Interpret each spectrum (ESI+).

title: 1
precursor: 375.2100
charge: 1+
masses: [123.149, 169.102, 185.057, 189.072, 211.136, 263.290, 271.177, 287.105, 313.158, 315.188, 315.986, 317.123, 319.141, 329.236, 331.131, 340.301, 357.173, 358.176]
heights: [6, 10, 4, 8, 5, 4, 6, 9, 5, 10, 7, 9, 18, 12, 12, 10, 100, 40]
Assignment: Neutral losses: C2H4O2 to 315.188. Small ions: 169.102 C13H13+. Elutes at 50 s.

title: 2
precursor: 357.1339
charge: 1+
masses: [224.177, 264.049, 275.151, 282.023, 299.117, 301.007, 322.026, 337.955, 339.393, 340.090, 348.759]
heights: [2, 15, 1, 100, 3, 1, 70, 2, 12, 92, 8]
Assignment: The ion is C12H25N2O8S+. This scan alone may not settle the call. Much of the strong signal is not assigned to this ion. Elutes at 150 s.

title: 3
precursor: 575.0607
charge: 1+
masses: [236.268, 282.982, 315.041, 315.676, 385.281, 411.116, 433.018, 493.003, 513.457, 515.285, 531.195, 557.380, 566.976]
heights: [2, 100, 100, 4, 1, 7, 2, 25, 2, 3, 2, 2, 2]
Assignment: Tentative formulas, best first: C16H25NaO19P+ 0.13. Elutes at 150 s.

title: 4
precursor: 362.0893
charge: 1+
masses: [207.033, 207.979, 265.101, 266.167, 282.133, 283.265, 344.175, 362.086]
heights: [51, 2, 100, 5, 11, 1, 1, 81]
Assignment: The ion is C12H21NNaO8S+. This scan alone may not settle the call. Elutes at 177 s.

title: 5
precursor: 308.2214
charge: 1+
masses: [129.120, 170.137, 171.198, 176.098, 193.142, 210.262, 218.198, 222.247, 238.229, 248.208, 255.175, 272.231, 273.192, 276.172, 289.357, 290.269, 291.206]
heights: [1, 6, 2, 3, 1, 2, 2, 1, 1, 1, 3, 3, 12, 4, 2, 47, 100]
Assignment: Ion formula probably C18H30NO3+. This scan alone may not settle the call. Much of the strong signal is not assigned to this ion. Elutes at 184 s.

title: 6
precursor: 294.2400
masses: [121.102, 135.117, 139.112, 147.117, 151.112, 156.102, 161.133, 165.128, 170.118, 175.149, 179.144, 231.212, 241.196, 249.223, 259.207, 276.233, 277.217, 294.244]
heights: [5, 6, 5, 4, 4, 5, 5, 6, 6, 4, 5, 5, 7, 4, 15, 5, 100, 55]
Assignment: Unassigned. Elutes at 197 s.

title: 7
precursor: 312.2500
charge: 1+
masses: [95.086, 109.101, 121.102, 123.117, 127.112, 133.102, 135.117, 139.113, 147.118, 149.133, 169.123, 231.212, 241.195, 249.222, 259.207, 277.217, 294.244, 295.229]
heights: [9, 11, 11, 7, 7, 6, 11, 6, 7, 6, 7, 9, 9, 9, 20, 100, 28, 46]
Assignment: Small ions: 149.133 C11H17+, 109.101 C8H13+, 95.086 C7H11+. Elutes at 211 s.

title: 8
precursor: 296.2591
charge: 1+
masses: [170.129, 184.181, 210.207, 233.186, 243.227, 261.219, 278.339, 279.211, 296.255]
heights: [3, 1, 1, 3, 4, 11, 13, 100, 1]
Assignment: The ion is C18H34NO2+. This scan alone may not settle the call. Much of the strong signal is not assigned to this ion. Elutes at 214 s.

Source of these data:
Instrument: LTQ Velos ETD
Run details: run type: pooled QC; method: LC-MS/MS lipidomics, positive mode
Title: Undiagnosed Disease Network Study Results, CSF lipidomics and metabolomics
